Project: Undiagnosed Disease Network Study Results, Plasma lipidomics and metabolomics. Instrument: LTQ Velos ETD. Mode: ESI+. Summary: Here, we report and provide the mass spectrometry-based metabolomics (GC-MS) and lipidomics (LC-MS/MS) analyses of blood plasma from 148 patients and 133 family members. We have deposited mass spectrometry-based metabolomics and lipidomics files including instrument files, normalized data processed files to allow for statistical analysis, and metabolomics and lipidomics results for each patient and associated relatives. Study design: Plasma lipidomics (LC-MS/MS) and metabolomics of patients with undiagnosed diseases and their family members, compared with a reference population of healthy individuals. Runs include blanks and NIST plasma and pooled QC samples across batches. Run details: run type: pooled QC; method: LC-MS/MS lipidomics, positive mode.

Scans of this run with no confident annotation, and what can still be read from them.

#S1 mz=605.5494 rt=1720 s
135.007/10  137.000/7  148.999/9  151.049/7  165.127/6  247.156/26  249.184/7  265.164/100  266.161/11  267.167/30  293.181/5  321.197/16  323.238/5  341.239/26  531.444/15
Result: The ion is C39H73O4+. This scan alone may not settle the call. Some main peaks are unassigned, so the spectrum may be mixed.

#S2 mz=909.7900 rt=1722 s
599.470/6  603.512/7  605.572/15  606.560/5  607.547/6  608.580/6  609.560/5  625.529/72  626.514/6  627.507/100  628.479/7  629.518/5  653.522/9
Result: Best ion formula, uncertain: C57H106NaO6+. Another ion of the same compound would help confirm this. Some main peaks are unassigned, so the spectrum may be mixed.

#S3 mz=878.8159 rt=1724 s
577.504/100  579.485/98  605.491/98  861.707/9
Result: Best ion formula, uncertain: C55H108NO6+. This scan alone may not settle the call.

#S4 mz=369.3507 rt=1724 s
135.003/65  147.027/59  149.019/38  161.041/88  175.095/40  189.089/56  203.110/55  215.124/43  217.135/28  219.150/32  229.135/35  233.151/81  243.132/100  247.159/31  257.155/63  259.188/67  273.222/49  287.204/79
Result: The ion is C27H45+. This scan alone may not settle the call. Some main peaks are unassigned, so the spectrum may be mixed.

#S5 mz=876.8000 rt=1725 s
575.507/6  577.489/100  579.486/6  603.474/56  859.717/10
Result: Best ion formula, uncertain: C55H106NO6+. This scan alone may not settle the call. Some main peaks are unassigned, so the spectrum may be mixed.

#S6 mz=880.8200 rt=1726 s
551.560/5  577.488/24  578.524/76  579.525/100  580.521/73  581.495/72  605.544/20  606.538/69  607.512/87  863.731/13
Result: Best ion formula, uncertain: C55H108NO6+. The selected precursor is its M+2 isotope peak.

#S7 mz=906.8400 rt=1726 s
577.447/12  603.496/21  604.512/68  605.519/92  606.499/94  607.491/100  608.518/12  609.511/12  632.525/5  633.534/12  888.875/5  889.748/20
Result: Best ion formula, uncertain: C57H110NO6+. The selected precursor is its M+2 isotope peak.

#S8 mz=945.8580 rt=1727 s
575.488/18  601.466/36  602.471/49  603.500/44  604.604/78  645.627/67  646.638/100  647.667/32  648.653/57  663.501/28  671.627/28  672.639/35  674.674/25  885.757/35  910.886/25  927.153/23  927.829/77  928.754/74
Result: Best ion formula, uncertain: C59H113N2O6+. Another ion of the same compound would help confirm this.
Peak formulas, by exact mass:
- 603.500 = C38H67O5+
- 604.604 = C40H78NO2+
- 645.627 = C42H81N2O2+
- 671.627 = C40H83N2O5+
- 927.829 = C59H109NO6+•

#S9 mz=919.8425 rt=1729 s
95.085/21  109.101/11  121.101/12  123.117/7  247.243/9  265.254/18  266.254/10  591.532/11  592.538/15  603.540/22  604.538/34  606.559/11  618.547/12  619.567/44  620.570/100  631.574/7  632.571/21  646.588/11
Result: Best ion formula, uncertain: C57H111N2O6+. Another ion of the same compound would help confirm this.
Peak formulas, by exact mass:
- 95.085 = C7H11+
- 109.101 = C8H13+
- 121.101 = C9H13+
- 123.117 = C9H15+
- 247.243 = C18H31+
- 265.254 = C18H33O+
- 591.532 = C33H71N2O6+
- 618.547 = C39H72NO4+
- 619.567 = C40H75O4+

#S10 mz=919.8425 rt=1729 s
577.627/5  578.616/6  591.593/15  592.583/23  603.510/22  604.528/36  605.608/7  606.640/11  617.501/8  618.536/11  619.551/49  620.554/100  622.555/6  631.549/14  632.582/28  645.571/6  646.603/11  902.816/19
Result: Best ion formula, uncertain: C57H111N2O6+. Another ion of the same compound would help confirm this.
Peak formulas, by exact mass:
- 577.627 = C40H81O+
- 604.528 = C38H70NO4+
- 618.536 = C38H70N2O4+•
- 619.551 = C39H73NO4+•
- 632.582 = C37H78NO6+
- 646.603 = C41H78N2O3+•
- 902.816 = C57H108NO6+ (NH3 lost)

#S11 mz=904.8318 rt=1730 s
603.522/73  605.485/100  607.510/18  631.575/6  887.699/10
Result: Best ion formula, uncertain: C57H110NO6+. Some main peaks are unassigned, so the spectrum may be mixed.

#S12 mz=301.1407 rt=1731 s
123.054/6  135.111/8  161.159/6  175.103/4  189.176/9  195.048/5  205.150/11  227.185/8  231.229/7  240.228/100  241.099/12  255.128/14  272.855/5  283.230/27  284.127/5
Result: Best ion formula, uncertain: C16H22NaO4+. This scan alone may not settle the call. Some main peaks are unassigned, so the spectrum may be mixed.

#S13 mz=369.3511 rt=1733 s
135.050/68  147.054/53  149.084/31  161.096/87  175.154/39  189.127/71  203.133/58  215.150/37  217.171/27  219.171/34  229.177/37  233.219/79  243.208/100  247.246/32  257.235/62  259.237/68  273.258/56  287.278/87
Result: Best ion formula, uncertain: C27H45+. This scan alone may not settle the call. Some main peaks are unassigned, so the spectrum may be mixed.

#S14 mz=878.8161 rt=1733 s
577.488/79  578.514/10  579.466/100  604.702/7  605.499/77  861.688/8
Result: Best ion formula, uncertain: C55H108NO6+. Some main peaks are unassigned, so the spectrum may be mixed.

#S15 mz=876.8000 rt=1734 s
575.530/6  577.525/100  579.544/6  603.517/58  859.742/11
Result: Best ion formula, uncertain: C55H106NO6+.

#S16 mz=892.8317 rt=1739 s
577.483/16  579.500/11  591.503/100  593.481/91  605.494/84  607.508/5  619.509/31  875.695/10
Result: The ion is C56H110NO6+. This scan alone may not settle the call. Some main peaks are unassigned, so the spectrum may be mixed.

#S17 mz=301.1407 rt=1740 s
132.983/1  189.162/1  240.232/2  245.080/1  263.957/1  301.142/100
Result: Best ion formula, uncertain: C16H22NaO4+.

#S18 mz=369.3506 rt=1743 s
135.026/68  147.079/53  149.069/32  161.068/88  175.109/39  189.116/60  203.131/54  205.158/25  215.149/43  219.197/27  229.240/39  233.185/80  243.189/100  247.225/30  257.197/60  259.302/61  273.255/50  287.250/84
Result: The ion is C27H45+. This scan alone may not settle the call. Some main peaks are unassigned, so the spectrum may be mixed.

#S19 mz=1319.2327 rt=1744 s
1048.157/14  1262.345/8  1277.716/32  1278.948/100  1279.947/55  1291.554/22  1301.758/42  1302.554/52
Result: Best ion formula, uncertain: C90H160NO4+. Another ion of the same compound would help confirm this. Some main peaks are unassigned, so the spectrum may be mixed.

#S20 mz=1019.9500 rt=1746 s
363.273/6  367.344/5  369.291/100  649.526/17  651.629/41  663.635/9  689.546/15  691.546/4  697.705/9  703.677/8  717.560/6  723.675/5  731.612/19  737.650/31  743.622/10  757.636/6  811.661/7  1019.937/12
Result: Best ion formula, uncertain: C72H123O2+. This scan alone may not settle the call. Some main peaks are unassigned, so the spectrum may be mixed.

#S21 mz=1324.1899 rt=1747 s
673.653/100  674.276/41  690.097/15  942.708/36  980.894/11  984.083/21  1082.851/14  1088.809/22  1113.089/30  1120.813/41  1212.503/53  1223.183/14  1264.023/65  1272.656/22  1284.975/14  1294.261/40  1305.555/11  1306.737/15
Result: Best ion formula, uncertain: C90H156NaO4+. Another ion of the same compound would help confirm this. Some main peaks are unassigned, so the spectrum may be mixed.

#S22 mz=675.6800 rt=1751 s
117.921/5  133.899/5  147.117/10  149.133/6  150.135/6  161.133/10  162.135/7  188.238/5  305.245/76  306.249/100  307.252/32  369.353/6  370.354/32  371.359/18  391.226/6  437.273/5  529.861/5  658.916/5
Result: Low-mass fragments fit 161.133 C12H17+, 149.133 C11H17+, 147.117 C11H15+.

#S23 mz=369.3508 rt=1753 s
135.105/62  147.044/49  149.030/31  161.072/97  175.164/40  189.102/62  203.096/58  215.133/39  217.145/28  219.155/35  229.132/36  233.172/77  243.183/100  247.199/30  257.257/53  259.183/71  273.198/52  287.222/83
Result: The ion is C27H45+. This scan alone may not settle the call. Some main peaks are unassigned, so the spectrum may be mixed.

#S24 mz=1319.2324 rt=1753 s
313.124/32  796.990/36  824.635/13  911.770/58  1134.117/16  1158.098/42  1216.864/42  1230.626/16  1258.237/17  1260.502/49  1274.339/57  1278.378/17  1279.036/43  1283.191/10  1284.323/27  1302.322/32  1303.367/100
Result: The ion is C90H160NO4+. Another ion of the same compound would help confirm this. Some main peaks are unassigned, so the spectrum may be mixed.

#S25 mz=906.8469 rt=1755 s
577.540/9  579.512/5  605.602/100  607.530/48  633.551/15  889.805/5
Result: Best ion formula, uncertain: C57H112NO6+.
